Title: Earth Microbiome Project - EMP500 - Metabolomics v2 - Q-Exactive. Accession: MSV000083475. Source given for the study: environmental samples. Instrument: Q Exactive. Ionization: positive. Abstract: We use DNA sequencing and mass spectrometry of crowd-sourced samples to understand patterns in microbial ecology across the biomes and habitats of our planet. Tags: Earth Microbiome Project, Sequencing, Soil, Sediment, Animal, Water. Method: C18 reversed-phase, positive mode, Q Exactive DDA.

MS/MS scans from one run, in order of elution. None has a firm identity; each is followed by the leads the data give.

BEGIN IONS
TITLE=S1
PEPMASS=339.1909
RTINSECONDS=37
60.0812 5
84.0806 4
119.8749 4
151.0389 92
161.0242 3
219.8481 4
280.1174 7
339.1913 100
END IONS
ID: Candidate ion formulas, none certain: C17H27N2O5+ (score 0.64, explains 75%). Top candidate: [M+H]+ of C17H26N2O5. Assuming C17H27N2O5+: fragments: 280.1174 C14H18NO5+, 151.0389 C8H7O3+, 60.0812 C3H10N+. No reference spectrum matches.

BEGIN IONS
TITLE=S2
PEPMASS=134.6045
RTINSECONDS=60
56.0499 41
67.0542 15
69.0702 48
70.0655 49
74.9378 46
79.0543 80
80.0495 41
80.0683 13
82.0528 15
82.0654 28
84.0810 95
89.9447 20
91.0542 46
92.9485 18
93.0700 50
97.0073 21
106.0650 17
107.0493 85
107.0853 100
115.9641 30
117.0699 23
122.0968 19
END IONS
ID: No formula scored well. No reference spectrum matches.

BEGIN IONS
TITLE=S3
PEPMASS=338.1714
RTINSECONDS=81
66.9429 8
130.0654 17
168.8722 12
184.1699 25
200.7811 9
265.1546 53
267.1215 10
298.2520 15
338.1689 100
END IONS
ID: By mass alone: 130.0654 C9H8N+. Often a marker: 130.0654 (indole methylene); isomers are possible. Candidate ion formulas, none certain: C16H24N3O5+ (score 0.22, explains 60%). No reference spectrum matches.

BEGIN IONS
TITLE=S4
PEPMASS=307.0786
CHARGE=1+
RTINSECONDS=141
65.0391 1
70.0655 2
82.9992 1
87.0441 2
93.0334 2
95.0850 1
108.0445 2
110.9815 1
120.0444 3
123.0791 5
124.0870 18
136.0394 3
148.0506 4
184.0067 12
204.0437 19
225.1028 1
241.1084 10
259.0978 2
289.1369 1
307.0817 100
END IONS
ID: By mass alone: 124.0870 C6H10N3+, 108.0445 C6H6NO+, 93.0334 C6H5O+, 87.0441 C4H7O2+, 70.0655 C4H8N+, 65.0391 C5H5+. No formula scored well. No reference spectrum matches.

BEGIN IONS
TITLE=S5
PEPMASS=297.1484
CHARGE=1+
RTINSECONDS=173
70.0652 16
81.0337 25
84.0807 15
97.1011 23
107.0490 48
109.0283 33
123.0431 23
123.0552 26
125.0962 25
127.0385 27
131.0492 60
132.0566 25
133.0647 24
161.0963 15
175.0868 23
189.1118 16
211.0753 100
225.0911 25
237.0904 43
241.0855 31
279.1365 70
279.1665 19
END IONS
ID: Precursor loses C4H8 to 241.0855. By mass alone: 127.0385 C6H7O3+, 125.0962 C8H13O+, 123.0552 C6H7N2O+, 109.0283 C6H5O2+, 107.0490 C7H7O+, 97.1011 C7H13+, 81.0337 C5H5O+, 70.0652 C4H8N+. Often a marker: 70.0652 (proline immonium); isomers are possible. No formula scored well. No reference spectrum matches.

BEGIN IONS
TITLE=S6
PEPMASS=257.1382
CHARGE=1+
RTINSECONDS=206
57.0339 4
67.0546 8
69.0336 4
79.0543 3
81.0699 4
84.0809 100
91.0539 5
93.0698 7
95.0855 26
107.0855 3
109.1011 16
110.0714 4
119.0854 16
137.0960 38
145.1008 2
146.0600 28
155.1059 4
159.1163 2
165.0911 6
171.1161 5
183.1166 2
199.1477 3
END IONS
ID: Precursor loses C6H10O5 to 95.0855. By mass alone: 165.0911 C10H13O2+, 137.0960 C9H13O+, 119.0854 C9H11+, 109.1011 C8H13+, 95.0855 C7H11+, 93.0698 C7H9+, 84.0809 C5H10N+, 67.0546 C5H7+. Often a marker: 84.0809 (lysine or pipecolate immonium); isomers are possible. No formula scored well. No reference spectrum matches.

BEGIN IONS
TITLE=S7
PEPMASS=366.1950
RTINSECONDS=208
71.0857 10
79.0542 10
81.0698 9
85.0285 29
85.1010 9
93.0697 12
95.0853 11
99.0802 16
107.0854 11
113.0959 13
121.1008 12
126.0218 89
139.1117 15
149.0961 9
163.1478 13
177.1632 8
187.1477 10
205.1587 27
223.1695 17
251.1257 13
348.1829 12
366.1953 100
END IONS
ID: A weak lead: FA 14:1;O2 amide of taurine, C16H31NO6S, [M+H]+. (p = 0.50)

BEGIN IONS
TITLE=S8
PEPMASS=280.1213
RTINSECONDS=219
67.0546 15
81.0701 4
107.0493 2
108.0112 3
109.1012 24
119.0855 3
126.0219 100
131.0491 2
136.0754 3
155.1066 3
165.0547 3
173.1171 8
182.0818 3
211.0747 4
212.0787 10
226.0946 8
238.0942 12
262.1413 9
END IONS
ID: Fragment formulas: 126.0219 C2H8NO3S+, 109.1012 C8H13+. Tentative composition C11H22NO5S+. (p = 0.58)

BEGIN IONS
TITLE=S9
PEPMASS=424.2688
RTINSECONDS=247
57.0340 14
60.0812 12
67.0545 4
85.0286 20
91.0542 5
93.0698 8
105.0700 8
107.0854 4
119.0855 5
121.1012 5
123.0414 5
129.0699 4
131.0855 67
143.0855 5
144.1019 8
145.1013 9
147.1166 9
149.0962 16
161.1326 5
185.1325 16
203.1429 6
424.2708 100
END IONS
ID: Assigned ions: 185.1325 C14H17+, 149.0962 C10H13O+, 131.0855 C10H11+, 85.0286 C4H5O2+. The ion is C23H38NO6+. (p = 1.00)

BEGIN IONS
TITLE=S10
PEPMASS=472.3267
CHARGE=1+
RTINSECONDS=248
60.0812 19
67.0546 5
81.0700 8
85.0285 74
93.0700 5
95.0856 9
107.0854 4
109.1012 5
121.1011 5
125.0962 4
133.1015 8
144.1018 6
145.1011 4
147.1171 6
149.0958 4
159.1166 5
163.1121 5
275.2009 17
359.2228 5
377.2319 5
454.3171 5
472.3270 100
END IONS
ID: Fragments: 144.1018 C7H14NO2+, 133.1015 C10H13+, 95.0856 C7H11+, 85.0285 C4H5O2+, 81.0700 C6H9+, 60.0812 C3H10N+. Ion C25H46NO7+, likely [M+H]+ of C25H45NO7; structure open. Class: Fatty Acyls. (p = 0.94)

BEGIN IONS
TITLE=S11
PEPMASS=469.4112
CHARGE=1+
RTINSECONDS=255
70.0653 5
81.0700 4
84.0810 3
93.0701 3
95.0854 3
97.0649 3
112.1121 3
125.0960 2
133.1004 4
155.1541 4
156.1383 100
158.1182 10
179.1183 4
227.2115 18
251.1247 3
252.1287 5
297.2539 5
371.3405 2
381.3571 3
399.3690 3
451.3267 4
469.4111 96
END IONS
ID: Fragments: 227.2115 C13H27N2O+, 156.1383 C9H18NO+. Tentative composition C26H53N4O3+. (p = 0.61).
Chance of each structure for C26H52N4O3 [M+H]+: CCC1CN(CCC(N)(CCN2CC(CC)OC(CC)C2)CN2CCOCC2)CC(CC)O1 (10%) | other (90%)

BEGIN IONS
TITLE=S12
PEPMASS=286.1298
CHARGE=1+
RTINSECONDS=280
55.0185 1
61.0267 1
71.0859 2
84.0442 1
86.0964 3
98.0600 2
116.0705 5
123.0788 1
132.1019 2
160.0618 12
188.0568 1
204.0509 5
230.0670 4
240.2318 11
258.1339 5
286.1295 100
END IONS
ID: Precursor loses CO to 258.1339, C4H8 to 230.0670. By mass alone: 160.0618 C7H6N5+, 132.1019 C6H14NO2+, 116.0705 C5H10NO2+, 98.0600 C5H8NO+, 86.0964 C5H12N+, 84.0442 C4H6NO+, 71.0859 C5H11+. Often a marker: 86.0964 (leucine or isoleucine immonium); isomers are possible. No formula scored well. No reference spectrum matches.

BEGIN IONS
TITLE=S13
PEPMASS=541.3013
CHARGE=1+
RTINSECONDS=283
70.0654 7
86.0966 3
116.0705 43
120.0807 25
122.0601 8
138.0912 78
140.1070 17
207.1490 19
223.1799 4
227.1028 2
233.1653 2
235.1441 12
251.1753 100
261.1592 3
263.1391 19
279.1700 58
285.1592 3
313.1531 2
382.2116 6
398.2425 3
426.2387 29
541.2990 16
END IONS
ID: Fragment formulas: 279.1700 C15H23N2O3+, 251.1753 C14H23N2O2+, 138.0912 C8H12NO+. Ion C29H41N4O6+, likely [M+H]+ of C29H40N4O6; structure open. (p = 0.74)

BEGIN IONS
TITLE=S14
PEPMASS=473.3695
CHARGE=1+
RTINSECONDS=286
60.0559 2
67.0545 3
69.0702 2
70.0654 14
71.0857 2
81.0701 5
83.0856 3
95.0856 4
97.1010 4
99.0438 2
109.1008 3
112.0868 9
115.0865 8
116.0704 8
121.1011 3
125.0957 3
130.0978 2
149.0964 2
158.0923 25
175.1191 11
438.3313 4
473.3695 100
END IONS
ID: Precursor loses H2O + NH3 to 438.3313. Fragment formulas: 175.1191 C6H15N4O2+, 158.0923 C6H12N3O2+, 112.0868 C5H10N3+, 70.0654 C4H8N+. Tentative composition C24H49N4O5+. (p = 0.78)

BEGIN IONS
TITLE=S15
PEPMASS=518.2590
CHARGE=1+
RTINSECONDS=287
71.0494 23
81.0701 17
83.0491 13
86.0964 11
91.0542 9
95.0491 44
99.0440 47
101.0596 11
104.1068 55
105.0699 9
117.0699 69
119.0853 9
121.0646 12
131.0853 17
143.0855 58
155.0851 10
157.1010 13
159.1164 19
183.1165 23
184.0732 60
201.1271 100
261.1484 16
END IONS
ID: Candidate ion formulas, none certain: C24H40NO11+ (score 0.88, explains 100%). Assuming C24H40NO11+: fragment formulas: 201.1271 C14H17O+, 117.0699 C9H9+. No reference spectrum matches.

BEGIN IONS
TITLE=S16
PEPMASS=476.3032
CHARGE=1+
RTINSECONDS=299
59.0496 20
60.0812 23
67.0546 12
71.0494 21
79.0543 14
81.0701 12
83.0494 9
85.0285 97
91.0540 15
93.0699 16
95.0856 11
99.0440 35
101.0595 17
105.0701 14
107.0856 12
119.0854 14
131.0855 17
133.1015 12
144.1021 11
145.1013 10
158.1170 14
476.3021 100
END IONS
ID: By mass alone: 131.0855 C10H11+, 101.0595 C5H9O2+, 99.0440 C5H7O2+, 93.0699 C7H9+, 85.0285 C4H5O2+, 71.0494 C4H7O+, 60.0812 C3H10N+, 59.0496 C3H7O+. Often a marker: 85.0285 (the acylcarnitine marker); isomers are possible. Candidate ion formulas, none certain: C24H46NO6S+ (score 0.78, explains 100%). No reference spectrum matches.

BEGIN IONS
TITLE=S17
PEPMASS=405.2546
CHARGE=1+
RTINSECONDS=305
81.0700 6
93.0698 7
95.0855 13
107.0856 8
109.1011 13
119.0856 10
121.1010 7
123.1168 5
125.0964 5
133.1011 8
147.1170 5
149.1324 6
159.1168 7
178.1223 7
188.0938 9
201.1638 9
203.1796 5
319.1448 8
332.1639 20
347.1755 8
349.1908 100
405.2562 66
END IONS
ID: By mass alone: 159.1168 C12H15+, 133.1011 C10H13+, 119.0856 C9H11+, 109.1011 C8H13+, 107.0856 C8H11+, 95.0855 C7H11+, 93.0698 C7H9+, 81.0700 C6H9+. Candidate ion formulas, none certain: C26H33N2O2+ (score 0.13, explains 100%). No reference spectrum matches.

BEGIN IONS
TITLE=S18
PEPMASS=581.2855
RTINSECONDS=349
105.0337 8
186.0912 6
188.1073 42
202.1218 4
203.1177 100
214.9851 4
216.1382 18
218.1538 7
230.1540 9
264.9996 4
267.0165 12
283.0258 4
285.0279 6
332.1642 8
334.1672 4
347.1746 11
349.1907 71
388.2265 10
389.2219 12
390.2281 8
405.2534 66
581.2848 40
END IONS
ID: Precursor loses C6H8O6 to 405.2534. Candidate ion formulas, none certain: C32H41N2O8+ (score 0.48, explains 89%). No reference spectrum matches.

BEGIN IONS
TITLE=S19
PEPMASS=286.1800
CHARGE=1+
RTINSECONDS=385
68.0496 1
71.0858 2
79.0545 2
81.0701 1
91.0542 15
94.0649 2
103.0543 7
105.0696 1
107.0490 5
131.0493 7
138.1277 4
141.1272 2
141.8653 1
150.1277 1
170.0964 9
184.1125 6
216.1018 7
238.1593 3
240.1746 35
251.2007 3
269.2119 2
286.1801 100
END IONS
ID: Precursor loses CH2O2 to 240.1746. Fragments: 240.1746 C17H22N+, 91.0542 C7H7+. [M+H]+ of C18H23NO2; best candidate, uncertain: 2-(2-pentylpyrrol-1-yl)-3-phenylpropanoic acid, CCCCCc1cccn1C(Cc1ccccc1)C(=O)O. (p = 0.64).
Chance of each structure for C18H23NO2 [M+H]+: 2-(2-pentylpyrrol-1-yl)-3-phenylpropanoic acid, CCCCCc1cccn1C(Cc1ccccc1)C(=O)O (64%) | other (36%)

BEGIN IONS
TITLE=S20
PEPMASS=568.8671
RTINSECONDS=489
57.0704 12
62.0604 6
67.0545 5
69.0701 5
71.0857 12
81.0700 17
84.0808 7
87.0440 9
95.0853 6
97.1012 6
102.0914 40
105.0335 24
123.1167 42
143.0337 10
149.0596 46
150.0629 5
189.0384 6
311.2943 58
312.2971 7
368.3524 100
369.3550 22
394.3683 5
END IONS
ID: By mass alone: 143.0337 C6H7O4+, 123.1167 C9H15+, 102.0914 C5H12NO+, 87.0440 C4H7O2+, 84.0808 C5H10N+, 81.0700 C6H9+, 71.0857 C5H11+, 62.0604 C2H8NO+. No formula scored well. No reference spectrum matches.

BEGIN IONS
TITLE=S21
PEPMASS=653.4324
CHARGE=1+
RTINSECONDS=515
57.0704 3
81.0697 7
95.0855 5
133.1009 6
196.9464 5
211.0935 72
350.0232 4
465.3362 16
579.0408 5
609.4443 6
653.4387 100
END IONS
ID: By mass alone: 133.1009 C10H13+, 95.0855 C7H11+, 81.0697 C6H9+. No formula scored well. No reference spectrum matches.

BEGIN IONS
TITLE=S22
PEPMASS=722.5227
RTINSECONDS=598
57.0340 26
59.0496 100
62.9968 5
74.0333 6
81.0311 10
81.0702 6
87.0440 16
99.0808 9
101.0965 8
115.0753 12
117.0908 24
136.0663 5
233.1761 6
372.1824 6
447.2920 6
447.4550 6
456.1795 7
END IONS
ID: By mass alone: 117.0908 C6H13O2+, 115.0753 C6H11O2+, 101.0965 C6H13O+, 99.0808 C6H11O+, 87.0440 C4H7O2+, 81.0702 C6H9+, 59.0496 C3H7O+. No formula scored well. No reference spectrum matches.

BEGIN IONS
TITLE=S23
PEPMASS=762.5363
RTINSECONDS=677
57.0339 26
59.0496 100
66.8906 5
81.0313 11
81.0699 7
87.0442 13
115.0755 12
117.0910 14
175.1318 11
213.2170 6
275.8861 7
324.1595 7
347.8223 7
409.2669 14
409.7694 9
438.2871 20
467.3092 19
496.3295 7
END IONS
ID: By mass alone: 117.0910 C6H13O2+, 115.0755 C6H11O2+, 87.0442 C4H7O2+, 81.0699 C6H9+, 59.0496 C3H7O+, 57.0339 C3H5O+. No formula scored well. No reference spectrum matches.
